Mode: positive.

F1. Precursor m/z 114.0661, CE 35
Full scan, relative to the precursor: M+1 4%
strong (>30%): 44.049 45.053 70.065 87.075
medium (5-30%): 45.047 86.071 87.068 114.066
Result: The ion is C4H8N3O+. Possibly formed in the source. Retention time: 50 s.

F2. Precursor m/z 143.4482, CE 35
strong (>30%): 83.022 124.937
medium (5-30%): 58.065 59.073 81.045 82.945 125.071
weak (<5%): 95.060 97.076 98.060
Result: No annotation. Retention time: 48 s.

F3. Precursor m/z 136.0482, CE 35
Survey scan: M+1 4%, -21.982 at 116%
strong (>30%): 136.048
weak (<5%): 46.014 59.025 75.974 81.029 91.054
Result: The ion is C4H7N3NaO+. This ion alone may not settle the call. Retention time: 45 s.

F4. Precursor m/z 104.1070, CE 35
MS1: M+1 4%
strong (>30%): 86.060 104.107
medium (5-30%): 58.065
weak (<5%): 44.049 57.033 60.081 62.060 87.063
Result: The ion is C5H14NO+. Retention time: 50 s.

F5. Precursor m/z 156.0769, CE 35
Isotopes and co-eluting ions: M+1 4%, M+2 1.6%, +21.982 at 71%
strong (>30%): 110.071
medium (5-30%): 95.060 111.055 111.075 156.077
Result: [M+H]+ of C6H9N3O2, probably histidine, NC(Cc1c[nH]cn1)C(=O)O. Retention time: 48 s.
Possible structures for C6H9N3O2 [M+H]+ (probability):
histidine, NC(Cc1c[nH]cn1)C(=O)O: 0.89
other: 0.11
Assigned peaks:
m/z 95.060 C5H7N2+ (loss of CH3NO2)
m/z 110.071 C5H8N3+ histidine immonium
m/z 111.055 C5H7N2O+ (loss of CH3NO)
m/z 156.077 C6H10N3O2+ (precursor)

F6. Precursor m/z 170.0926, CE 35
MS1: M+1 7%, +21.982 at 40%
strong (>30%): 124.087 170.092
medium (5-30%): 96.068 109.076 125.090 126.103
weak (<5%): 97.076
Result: [M+H]+ of C7H11N3O2; best candidate, uncertain: 3-methylhistidine, Cn1cncc1CC(N)C(=O)O. Retention time: 47 s.
Possible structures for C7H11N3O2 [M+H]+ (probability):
3-methylhistidine, Cn1cncc1CC(N)C(=O)O: 0.58
1-Methyl-L-histidine, Cn1cnc(CC(N)C(=O)O)c1: 0.19
other: 0.23
Assigned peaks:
m/z 97.076 C5H9N2+ (loss of C2H3NO2)
m/z 109.076 C6H9N2+ (loss of CH3NO2)
m/z 124.087 C6H10N3+ (loss of CH2O2)
m/z 126.103 C6H12N3+ (loss of CO2)
m/z 170.092 C7H12N3O2+ (precursor)

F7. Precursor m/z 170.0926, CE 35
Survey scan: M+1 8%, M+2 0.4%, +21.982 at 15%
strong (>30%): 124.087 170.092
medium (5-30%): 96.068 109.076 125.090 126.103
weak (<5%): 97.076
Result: [M+H]+ of C7H11N3O2; best candidate, uncertain: 3-methylhistidine, Cn1cncc1CC(N)C(=O)O. Retention time: 46 s.
Possible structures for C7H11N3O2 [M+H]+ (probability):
3-methylhistidine, Cn1cncc1CC(N)C(=O)O: 0.58
1-Methyl-L-histidine, Cn1cnc(CC(N)C(=O)O)c1: 0.19
other: 0.23
Assigned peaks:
m/z 97.076 C5H9N2+ (loss of C2H3NO2)
m/z 109.076 C6H9N2+ (loss of CH3NO2)
m/z 124.087 C6H10N3+ (loss of CH2O2)
m/z 126.103 C6H12N3+ (loss of CO2)
m/z 170.092 C7H12N3O2+ (precursor)

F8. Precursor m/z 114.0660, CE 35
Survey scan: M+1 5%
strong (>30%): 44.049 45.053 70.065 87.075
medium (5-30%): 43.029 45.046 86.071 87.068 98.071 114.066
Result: The ion is C4H8N3O+. Possibly formed in the source. Much of the strong signal is not assigned to this ion. Retention time: 51 s.

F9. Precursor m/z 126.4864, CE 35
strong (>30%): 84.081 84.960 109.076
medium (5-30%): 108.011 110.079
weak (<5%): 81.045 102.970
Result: Unknown. Retention time: 44 s.

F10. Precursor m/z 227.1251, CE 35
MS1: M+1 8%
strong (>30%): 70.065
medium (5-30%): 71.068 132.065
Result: [2M+H]+ of C4H7N3O; best candidate, uncertain: Creatinine, CN1CC(=O)NC1=N. This ion alone may not settle the call. Retention time: 53 s.
Assigned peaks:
m/z 70.065 C4H8N+

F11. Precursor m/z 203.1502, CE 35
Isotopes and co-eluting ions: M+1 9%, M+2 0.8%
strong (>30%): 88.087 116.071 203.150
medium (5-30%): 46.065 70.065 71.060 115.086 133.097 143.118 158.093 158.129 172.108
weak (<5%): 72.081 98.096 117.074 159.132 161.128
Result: [M+H]+ of C8H18N4O2; best candidate, uncertain: Symmetric dimethylarginine, CN=C(NC)NCCCC(N)C(=O)O. Likely class: Carboxylic acids and derivatives. Retention time: 52 s.
Possible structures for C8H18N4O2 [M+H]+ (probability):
Symmetric dimethylarginine, CN=C(NC)NCCCC(N)C(=O)O: 0.52
N,N-dimethylarginine, [H]N=C(NCCCC(N)C(=O)O)N(C)C: 0.12
other: 0.36
Assigned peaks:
m/z 46.065 C2H8N+
m/z 70.065 C4H8N+
m/z 71.060 C3H7N2+
m/z 72.081 C4H10N+
m/z 88.087 C3H10N3+
m/z 98.096 C6H12N+
m/z 115.086 C5H11N2O+ (loss of C3H8N2O)
m/z 116.071 C5H10NO2+ (loss of C3H9N3)
m/z 133.097 C5H13N2O2+ (loss of C3H6N2)
m/z 143.118 C7H15N2O+ (loss of CH4N2O)
m/z 158.093 C6H12N3O2+ (loss of C2H7N)
m/z 158.129 C7H16N3O+ (loss of CH3NO)
m/z 161.128 C7H17N2O2+ (loss of CH2N2)
m/z 172.108 C7H14N3O2+ (loss of CH5N)
m/z 203.150 C8H19N4O2+ (precursor)

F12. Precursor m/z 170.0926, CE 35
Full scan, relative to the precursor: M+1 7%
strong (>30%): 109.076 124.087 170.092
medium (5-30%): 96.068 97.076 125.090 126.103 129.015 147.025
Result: [M+H]+ of C7H11N3O2; best candidate, uncertain: 3-methylhistidine, Cn1cncc1CC(N)C(=O)O. Retention time: 45 s.
Possible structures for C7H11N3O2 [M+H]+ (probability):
3-methylhistidine, Cn1cncc1CC(N)C(=O)O: 0.58
1-Methyl-L-histidine, Cn1cnc(CC(N)C(=O)O)c1: 0.19
other: 0.23
Assigned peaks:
m/z 97.076 C5H9N2+ (loss of C2H3NO2)
m/z 109.076 C6H9N2+ (loss of CH3NO2)
m/z 124.087 C6H10N3+ (loss of CH2O2)
m/z 126.103 C6H12N3+ (loss of CO2)
m/z 170.092 C7H12N3O2+ (precursor)

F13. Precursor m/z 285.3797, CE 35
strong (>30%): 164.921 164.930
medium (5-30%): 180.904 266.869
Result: Reads as inorganic or metal-containing ion. Retention time: 46 s.

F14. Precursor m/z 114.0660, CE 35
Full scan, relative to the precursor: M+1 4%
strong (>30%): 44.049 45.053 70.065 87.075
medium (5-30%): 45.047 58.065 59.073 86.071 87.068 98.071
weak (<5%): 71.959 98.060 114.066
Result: The ion is C4H8N3O+. Possibly formed in the source. Retention time: 52 s.

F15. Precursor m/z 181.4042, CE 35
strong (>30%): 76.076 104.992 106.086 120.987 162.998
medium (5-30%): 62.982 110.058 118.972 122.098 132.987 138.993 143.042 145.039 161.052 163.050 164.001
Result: Not annotated. Retention time: 48 s.

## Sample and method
Instrument: Thermo Orbitrap Exploris 480
Preparation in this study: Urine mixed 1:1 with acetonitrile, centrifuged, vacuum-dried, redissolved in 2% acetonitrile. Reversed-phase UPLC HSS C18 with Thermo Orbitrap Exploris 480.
Sample metadata: run type: pooled QC; material: Urine; chromatography: Reversed phase; ACQUITY UPLC HSS C18 (100 x 2.1mm,1.8um); sample source: Solvent Mixture
Title: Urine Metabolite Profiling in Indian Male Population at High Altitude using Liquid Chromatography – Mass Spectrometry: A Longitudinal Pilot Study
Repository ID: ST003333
